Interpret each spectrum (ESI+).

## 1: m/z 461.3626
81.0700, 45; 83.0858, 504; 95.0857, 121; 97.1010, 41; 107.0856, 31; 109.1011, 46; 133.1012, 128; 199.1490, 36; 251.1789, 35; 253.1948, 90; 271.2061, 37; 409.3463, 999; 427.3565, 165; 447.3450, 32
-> Ion formula C29H49O4+; adduct and structure open. Elutes at 337 s.

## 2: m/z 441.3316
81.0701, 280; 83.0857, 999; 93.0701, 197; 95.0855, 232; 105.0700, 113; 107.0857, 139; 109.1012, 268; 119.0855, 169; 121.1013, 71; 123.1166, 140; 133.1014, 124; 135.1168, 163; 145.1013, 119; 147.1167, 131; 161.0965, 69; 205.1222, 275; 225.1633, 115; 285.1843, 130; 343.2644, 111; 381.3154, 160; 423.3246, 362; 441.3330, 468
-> Small ions: 147.1167 C11H15+, 145.1013 C11H13+, 135.1168 C10H15+, 133.1014 C10H13+, 123.1166 C9H15+, 121.1013 C9H13+, 119.0855 C9H11+, 109.1012 C8H13+, 107.0857 C8H11+, 105.0700 C8H9+, 95.0855 C7H11+, 93.0701 C7H9+, 83.0857 C6H11+, 81.0701 C6H9+. Elutes at 338 s.

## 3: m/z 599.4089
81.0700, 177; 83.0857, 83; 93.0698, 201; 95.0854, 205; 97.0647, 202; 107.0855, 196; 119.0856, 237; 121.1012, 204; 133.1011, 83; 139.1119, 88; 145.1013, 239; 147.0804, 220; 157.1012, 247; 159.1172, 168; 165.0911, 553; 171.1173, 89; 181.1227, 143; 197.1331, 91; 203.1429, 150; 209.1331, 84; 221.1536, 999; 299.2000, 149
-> Ion formula probably C40H55O4+. Elutes at 338 s.
Peak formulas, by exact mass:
- 299.2000 = C20H27O2+
- 221.1536 = C14H21O2+
- 209.1331 = C16H17+
- 203.1429 = C14H19O+
- 197.1331 = C15H17+
- 181.1227 = C11H17O2+
- 171.1173 = C13H15+
- 165.0911 = C10H13O2+
- 159.1172 = C12H15+
- 157.1012 = C12H13+
- 147.0804 = C10H11O+
- 145.1013 = C11H13+
- 139.1119 = C9H15O+
- 133.1011 = C10H13+
- 121.1012 = C9H13+
- 119.0856 = C9H11+
- 107.0855 = C8H11+
- 97.0647 = C6H9O+
- 95.0854 = C7H11+
- 93.0698 = C7H9+
- 83.0857 = C6H11+
- 81.0700 = C6H9+

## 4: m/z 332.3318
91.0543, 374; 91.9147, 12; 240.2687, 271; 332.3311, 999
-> [M]+ of C23H42N; a weak lead is Benzyl-dimethyl-tetradecylammonium, CCCCCCCCCCCCCC[N+](C)(C)Cc1ccccc1 or something close to it. Likely class: Benzene and substituted derivatives. Elutes at 338 s.
Peak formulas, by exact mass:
- 332.3311 = C23H42N+ (precursor)
- 240.2687 = C16H34N+ loss of C7H8
- 91.0543 = C7H7+
Structure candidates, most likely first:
- Benzyl-dimethyl-tetradecylammonium, CCCCCCCCCCCCCC[N+](C)(C)Cc1ccccc1 as [M]+ (61%)
- Piptamine(antibiotic), CCCCCCCCCCCCCCCN(C)Cc1ccccc1 as [M+H]+ (6%)
- N-benzylhexadecan-1-amine, CCCCCCCCCCCCCCCCNCc1ccccc1 as [M+H]+ (4%)
- other (29%)

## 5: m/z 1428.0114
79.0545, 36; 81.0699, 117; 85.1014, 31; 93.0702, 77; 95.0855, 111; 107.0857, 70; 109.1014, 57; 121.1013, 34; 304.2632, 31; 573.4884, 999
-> Ion formula C78H145N2O16P2+; adduct and structure open. This ion alone may not settle the call. Some main peaks are unassigned, so the spectrum may be mixed. Elutes at 341 s.

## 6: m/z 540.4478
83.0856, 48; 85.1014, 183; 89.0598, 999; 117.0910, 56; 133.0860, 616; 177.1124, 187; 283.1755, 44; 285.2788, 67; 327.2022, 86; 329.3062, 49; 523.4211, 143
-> [M+NH4]+ of C28H58O8; a weak lead is CCCCCCCCCCCCCCOCCOCCOCCOCCOCCOCCOCCO or something close to it. Likely class: Organooxygen compounds. Elutes at 341 s.
Peak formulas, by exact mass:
- 523.4211 = C28H59O8+ loss of NH3
- 327.2022 = C14H31O8+
- 285.2788 = C18H37O2+
- 283.1755 = C12H27O7+
- 117.0910 = C6H13O2+
- 85.1014 = C6H13+
- 83.0856 = C6H11+
Structure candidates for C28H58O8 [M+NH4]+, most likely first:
- CCCCCCCCCCCCCCOCCOCCOCCOCCOCCOCCOCCO (52%)
- other (48%)

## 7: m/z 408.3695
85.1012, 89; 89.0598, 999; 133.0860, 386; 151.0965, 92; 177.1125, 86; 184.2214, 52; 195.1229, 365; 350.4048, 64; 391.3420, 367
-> [M+NH4]+ of C22H46O5; a weak lead is 2-[2-[2-(2-tetradecoxyethoxy)ethoxy]ethoxy]ethanol, CCCCCCCCCCCCCCOCCOCCOCCOCCO or something close to it. Likely class: Organooxygen compounds. Elutes at 343 s.
Peak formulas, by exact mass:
- 391.3420 = C22H47O5+ loss of NH3
- 195.1229 = C8H19O5+
- 151.0965 = C6H15O4+
- 85.1012 = C6H13+
Structure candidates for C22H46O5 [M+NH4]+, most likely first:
- 2-[2-[2-(2-tetradecoxyethoxy)ethoxy]ethoxy]ethanol, CCCCCCCCCCCCCCOCCOCCOCCOCCO (68%)
- other (32%)

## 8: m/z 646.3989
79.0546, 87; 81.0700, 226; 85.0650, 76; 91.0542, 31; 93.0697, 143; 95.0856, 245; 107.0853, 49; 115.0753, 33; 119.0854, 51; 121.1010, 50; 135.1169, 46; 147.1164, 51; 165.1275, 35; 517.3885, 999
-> Small ions: 147.1164 C11H15+, 121.1010 C9H13+, 119.0854 C9H11+, 95.0856 C7H11+, 93.0697 C7H9+, 85.0650 C5H9O+, 81.0700 C6H9+, 79.0546 C6H7+. Elutes at 343 s.

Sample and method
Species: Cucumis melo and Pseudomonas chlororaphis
Acquired on: Q Exactive
Study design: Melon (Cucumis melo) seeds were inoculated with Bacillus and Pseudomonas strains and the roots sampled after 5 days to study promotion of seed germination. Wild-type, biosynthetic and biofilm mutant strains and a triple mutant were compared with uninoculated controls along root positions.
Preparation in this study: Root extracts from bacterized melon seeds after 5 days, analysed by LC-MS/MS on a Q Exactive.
Material: seed root
Time: 5 days
Setting: root position: inicio
Strain: FZB42
Data set: Bacterized roots 3
Tags: bacterial interactions
